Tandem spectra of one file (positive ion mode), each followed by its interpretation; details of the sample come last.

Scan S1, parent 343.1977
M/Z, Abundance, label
70.064, 100, C4H8N+
244.129, 71, C10H18N3O4+
147.077, 29, C5H11N2O3+
86.097, 24, C5H12N+
72.080, 23, C4H10N+
84.044, 14, C4H6NO+
130.051, 14, C5H8NO3+
169.135, 12, C9H17N2O+
185.166, 11, C10H21N2O+
84.081, 9, C5H10N+
133.061, 7, C4H9N2O3+
129.103, 7, C6H13N2O+
245.133, 6, 
227.103, 6, C10H15N2O4+
197.129, 5, C10H17N2O2+
343.199, 4, C15H27N4O5+ precursor
102.053, 4, 
198.124, 3, 
74.023, 3, 
ID: Tentatively Val-Pro-Gln, CC(C)C(N)C(=O)N1CCCC1C(=O)NC(CCC(N)=O)C(=O)O or a related isomer (C15H26N4O5, [M+H]+). Class: Carboxylic acids and derivatives. Confidence 0.58. RT = 3.5 min.
Chance of each structure for C15H26N4O5 [M+H]+: Val-Pro-Gln, CC(C)C(N)C(=O)N1CCCC1C(=O)NC(CCC(N)=O)C(=O)O, p=58%; not listed, p=42%

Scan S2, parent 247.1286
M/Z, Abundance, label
72.080, 100, C4H10N+
84.044, 85, C4H6NO+
118.086, 36, C5H12NO2+
184.097, 28, C9H14NO3+
120.081, 22, C8H10N+
130.050, 22, C5H8NO3+
166.086, 17, C9H12NO2+
102.055, 16, C4H8NO2+
141.103, 15, C7H13N2O+
55.054, 14, C4H7+
156.102, 14, C8H14NO2+
87.056, 13, C3H7N2O+
181.062, 13, C8H9N2O3+
110.023, 13, 
56.049, 12, C3H6N+
111.055, 12, C5H7N2O+
85.040, 11, C3H5N2O+
69.071, 9, C5H9+
124.039, 8, C6H6NO2+
143.120, 8, 
230.102, 7, C10H16NO5+
212.089, 6, 
111.026, 6, 
86.097, 5, C5H12N+
98.026, 5, 
103.052, 5, 
132.102, 4, C6H14NO2+
155.158, 4, 
51.022, 4, 
185.098, 4, 
57.052, 4, 
73.084, 3, 
121.083, 3, 
70.065, 3, 
99.024, 3, 
91.054, 3, 
ID: [M+H]+ of C10H18N2O5; best candidate, uncertain: gamma-glutamylvaline, CC(C)C(NC(=O)CCC(N)C(=O)O)C(=O)O. Class: Carboxylic acids and derivatives. Confidence 0.65. RT = 3.6 min.
Chance of each structure for C10H18N2O5 [M+H]+: gamma-glutamylvaline, CC(C)C(NC(=O)CCC(N)C(=O)O)C(=O)O, p=65%; 2-amino-5-[[(1S)-1-carboxybutyl]amino]-5-oxopentanoic acid, CCCC(NC(=O)CCC(N)C(=O)O)C(=O)O, p=4%; not listed, p=31%

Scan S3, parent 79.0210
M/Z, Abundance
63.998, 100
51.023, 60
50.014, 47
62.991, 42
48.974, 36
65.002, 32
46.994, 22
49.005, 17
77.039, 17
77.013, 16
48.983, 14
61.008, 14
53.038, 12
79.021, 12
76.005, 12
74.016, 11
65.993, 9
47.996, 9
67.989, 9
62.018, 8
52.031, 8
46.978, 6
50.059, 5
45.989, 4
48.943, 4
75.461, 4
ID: Ion formula probably C2H7OS+. This scan alone may not settle the call. RT = 3.7 min

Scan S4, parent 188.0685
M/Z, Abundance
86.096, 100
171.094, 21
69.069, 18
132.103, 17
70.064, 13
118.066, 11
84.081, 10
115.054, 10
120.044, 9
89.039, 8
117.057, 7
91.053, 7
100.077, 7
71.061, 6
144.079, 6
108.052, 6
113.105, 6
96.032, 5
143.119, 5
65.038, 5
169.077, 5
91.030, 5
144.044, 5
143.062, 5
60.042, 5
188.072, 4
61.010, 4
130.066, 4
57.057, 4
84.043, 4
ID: Ion formula probably C9H11NNaO2+. This scan alone may not settle the call. Some main peaks are unassigned, so the spectrum may be mixed. RT = 3.7 min

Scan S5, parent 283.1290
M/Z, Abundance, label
74.060, 100, C3H8NO+
136.076, 34, C8H10NO+
165.055, 27, C9H9O3+
84.080, 21, C5H10N+
182.082, 20, C9H12NO3+
70.065, 17, C4H8N+
91.055, 15, C7H7+
95.050, 12, 
123.045, 10, C7H7O2+
120.082, 10, C8H10N+
119.049, 7, C8H7O+
152.056, 7, C4H10NO5+
121.085, 7, 
56.049, 6, C3H6N+
57.033, 6, C3H5O+
129.103, 6, C6H13N2O+
101.071, 6, C4H9N2O+
86.097, 5, C5H12N+
84.044, 5, C4H6NO+
156.077, 4, 
69.069, 4, 
110.074, 4, 
113.073, 3, 
107.050, 3, 
ID: [M+H]+ of C13H18N2O5; probably Thr-Tyr, CC(O)C(N)C(=O)NC(Cc1ccc(O)cc1)C(=O)O or a near isomer. Class: Carboxylic acids and derivatives. Confidence 0.73. RT = 3.5 min.
Chance of each structure for C13H18N2O5 [M+H]+: Thr-Tyr, CC(O)C(N)C(=O)NC(Cc1ccc(O)cc1)C(=O)O, p=73%; not listed, p=27%

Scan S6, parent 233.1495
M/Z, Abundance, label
74.060, 100, C3H8NO+
86.096, 43, C5H12N+
132.102, 31, C6H14NO2+
56.049, 27, C3H6N+
111.057, 14, 
70.064, 8, 
101.070, 8, C4H9N2O+
120.081, 8, C8H10N+
57.058, 6, 
75.063, 5, 
133.106, 5, 
187.148, 4, 
58.071, 4, 
169.133, 4, C9H17N2O+
84.044, 4, C4H6NO+
142.124, 4, 
87.034, 3, 
57.034, 3, 
ID: C10H21N2O4+; most likely C10H20N2O4 as [M+H]+. No structure assigned. Class: Carboxylic acids and derivatives. Confidence 0.95. RT = 3.7 min.
Chance of each structure for C10H20N2O4 [M+H]+: Threonylleucine, CC(C)CC(NC(=O)C(N)C(C)O)C(=O)O, p=30%; Thr-Ile, CCC(C)C(NC(=O)C(N)C(C)O)C(=O)O, p=10%; not listed, p=60%

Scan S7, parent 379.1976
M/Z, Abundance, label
120.081, 100, C8H10N+
166.087, 48, C9H12NO2+
197.093, 23, C9H13N2O3+
103.055, 11, C8H7+
121.085, 7, 
214.118, 6, C9H16N3O3+
127.087, 6, C6H11N2O+
99.092, 4, C5H11N2+
167.091, 4, 
ID: Tentatively Asn-Val-Phe, CC(C)C(NC(=O)C(N)CC(N)=O)C(=O)NC(Cc1ccccc1)C(=O)O or a related isomer (C18H26N4O5, [M+H]+). Confidence 0.51. RT = 3.7 min.
Chance of each structure for C18H26N4O5 [M+H]+: Asn-Val-Phe, CC(C)C(NC(=O)C(N)CC(N)=O)C(=O)NC(Cc1ccccc1)C(=O)O, p=32%; not listed, p=68%

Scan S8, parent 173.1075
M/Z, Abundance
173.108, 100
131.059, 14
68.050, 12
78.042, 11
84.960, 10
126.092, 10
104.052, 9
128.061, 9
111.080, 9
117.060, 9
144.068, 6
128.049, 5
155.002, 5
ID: Ion formula C11H13N2+; adduct and structure open. This scan alone may not settle the call. RT = 3.7 min

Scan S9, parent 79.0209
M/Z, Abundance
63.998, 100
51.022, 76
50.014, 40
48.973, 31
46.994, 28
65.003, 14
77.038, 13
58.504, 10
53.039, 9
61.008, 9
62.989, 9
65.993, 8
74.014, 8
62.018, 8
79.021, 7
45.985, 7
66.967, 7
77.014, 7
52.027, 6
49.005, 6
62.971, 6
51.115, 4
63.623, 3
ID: Ion formula probably C2H7OS+. This scan alone may not settle the call. RT = 3.7 min

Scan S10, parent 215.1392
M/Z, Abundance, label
72.081, 100, C4H10N+
116.071, 86, C5H10NO2+
70.064, 37, C4H8N+
86.096, 17, C5H12N+
127.088, 8, 
197.092, 8, 
55.054, 8, C4H7+
115.087, 6, C5H11N2O+
110.072, 5, 
155.081, 4, 
117.075, 4, 
57.057, 4, 
102.058, 4, 
84.080, 4, 
71.069, 3, 
ID: Tentatively Valylproline, CC(C)C(N)C(=O)N1CCCC1C(=O)O or a related isomer (C10H18N2O3, [M+H]+). Class: Carboxylic acids and derivatives. Confidence 0.61. RT = 3.8 min.
Chance of each structure for C10H18N2O3 [M+H]+: Valylproline, CC(C)C(N)C(=O)N1CCCC1C(=O)O, p=49%; not listed, p=51%

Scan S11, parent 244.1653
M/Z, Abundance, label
70.065, 100, C4H8N+
86.096, 91, C5H12N+
84.081, 87, C5H10N+
84.044, 18, C4H6NO+
74.059, 17, C3H8NO+
69.069, 16, C5H9+
102.056, 13, C4H8NO2+
147.114, 13, C6H15N2O2+
129.102, 13, C6H13N2O+
71.068, 12, 
244.167, 12, C11H22N3O3+ precursor
85.084, 12, 
226.157, 11, 
115.087, 11, C5H11N2O+
56.049, 10, C3H6N+
175.121, 10, 
181.098, 9, C9H13N2O2+
186.112, 8, C9H16NO3+
72.055, 7, 
80.050, 7, C5H6N+
113.036, 7, C4H5N2O2+
67.054, 7, C5H7+
158.093, 7, C6H12N3O2+
87.099, 7, 
130.086, 7, C6H12NO2+
74.023, 6, 
182.106, 6, 
65.037, 6, 
131.089, 5, 
166.085, 5, 
101.107, 5, C5H13N2+
199.105, 5, 
195.114, 5, C10H15N2O2+
201.121, 5, 
72.080, 4, 
110.059, 4, 
ID: C11H22N3O3+; most likely C11H21N3O3 as [M+H]+. No structure assigned. Class: Carboxylic acids and derivatives. Confidence 0.86. RT = 3.5 min

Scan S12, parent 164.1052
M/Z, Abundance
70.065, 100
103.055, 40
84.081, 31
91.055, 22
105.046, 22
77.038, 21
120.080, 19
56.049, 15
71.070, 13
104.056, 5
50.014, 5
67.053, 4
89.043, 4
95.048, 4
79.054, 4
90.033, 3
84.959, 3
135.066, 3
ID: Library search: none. Formula: undetermined. By mass alone: 84.081 C5H10N+, 77.038 C6H5+, 70.065 C4H8N+. Possible markers: 84.081 (lysine or pipecolate immonium), 70.065 (proline immonium). RT = 3.5 min

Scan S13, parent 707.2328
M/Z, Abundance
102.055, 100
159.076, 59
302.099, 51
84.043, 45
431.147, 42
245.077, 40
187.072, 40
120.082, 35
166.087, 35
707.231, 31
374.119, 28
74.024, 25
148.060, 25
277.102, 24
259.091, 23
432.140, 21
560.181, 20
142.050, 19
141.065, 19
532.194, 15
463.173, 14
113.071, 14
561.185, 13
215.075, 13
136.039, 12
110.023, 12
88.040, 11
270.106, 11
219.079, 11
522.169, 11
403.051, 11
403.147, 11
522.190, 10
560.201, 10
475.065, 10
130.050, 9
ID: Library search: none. Formula: undetermined. By mass alone: 159.076 C6H11N2O3+, 142.050 C6H8NO3+, 130.050 C5H8NO3+, 113.071 C5H9N2O+, 110.023 C5H4NO2+, 102.055 C4H8NO2+, 88.040 C3H6NO2+, 74.024 C2H4NO2+. RT = 3.7 min

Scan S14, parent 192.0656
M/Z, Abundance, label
146.060, 100, C9H8NO+
84.080, 44, 
94.065, 24, C6H8N+
65.038, 23, C5H5+
174.056, 22, C10H8NO2+
77.038, 17, C6H5+
132.046, 17, 
105.046, 13, 
91.055, 13, C7H7+
150.057, 12, 
72.080, 11, 
147.064, 11, 
120.045, 10, C7H6NO+
92.052, 10, 
101.042, 9, 
66.043, 8, 
99.007, 8, C4H3O3+
70.065, 8, 
119.074, 7, 
118.065, 6, C8H8N+
129.058, 6, 
90.045, 6, 
110.063, 6, 
69.070, 6, 
86.085, 6, 
66.033, 6, C4H4N+
81.043, 6, 
95.071, 6, 
104.048, 6, 
149.046, 6, 
161.074, 6, 
132.074, 5, 
81.035, 5, 
100.011, 5, 
106.068, 5, 
60.043, 5, 
ID: C10H10NO3+; most likely C10H9NO3 as [M+H]+. No structure assigned. Confidence 0.75. RT = 3.5 min.
Chance of each structure for C10H9NO3 [M+H]+: (2-oxo-2,3-dihydro-1H-indol-3-yl)acetic acid, O=C(O)CC1C(O)=Nc2ccccc21, p=10%; not listed, p=90%

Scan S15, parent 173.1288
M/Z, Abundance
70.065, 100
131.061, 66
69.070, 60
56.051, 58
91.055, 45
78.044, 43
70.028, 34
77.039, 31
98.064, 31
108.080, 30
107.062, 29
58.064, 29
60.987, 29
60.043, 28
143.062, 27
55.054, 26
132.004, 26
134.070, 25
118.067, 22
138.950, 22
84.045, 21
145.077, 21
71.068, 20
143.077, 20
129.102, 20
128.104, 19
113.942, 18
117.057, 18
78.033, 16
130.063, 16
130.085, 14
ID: Ion formula probably C8H17N2O2+. Possibly formed in the source. RT = 3.4 min

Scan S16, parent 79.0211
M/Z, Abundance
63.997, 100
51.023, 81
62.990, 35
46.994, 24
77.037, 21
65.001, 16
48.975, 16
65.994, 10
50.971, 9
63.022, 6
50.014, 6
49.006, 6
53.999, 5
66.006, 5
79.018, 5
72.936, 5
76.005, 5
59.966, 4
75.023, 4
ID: Ion formula probably C2H7OS+. This scan alone may not settle the call. RT = 3.8 min

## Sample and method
Organism: Pseudomonas aeruginosa
Acquired on: timsTOF Pro
Study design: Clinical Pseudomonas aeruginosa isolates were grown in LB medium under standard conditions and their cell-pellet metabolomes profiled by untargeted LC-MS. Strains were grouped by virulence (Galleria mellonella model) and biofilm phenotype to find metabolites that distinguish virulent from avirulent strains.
Sample: material: bacterial cell pellet; medium: LB medium; extract: methanol; time: grown to OD600 about 2; strain: isolate ESP027; method: reversed-phase C18 LC-MS, ESI positive, timsTOF Pro
Data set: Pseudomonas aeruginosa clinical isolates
